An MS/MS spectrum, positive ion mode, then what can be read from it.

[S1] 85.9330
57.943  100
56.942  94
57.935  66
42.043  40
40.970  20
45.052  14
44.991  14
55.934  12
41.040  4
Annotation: Reads as inorganic or metal-containing ion. tR 1229 s.

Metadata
Sample origin: Homo sapiens
Acquired on: 6545 Q-TOF LC/MS
Method: reversed-phase LC
Dose: 5 uL injection
Study: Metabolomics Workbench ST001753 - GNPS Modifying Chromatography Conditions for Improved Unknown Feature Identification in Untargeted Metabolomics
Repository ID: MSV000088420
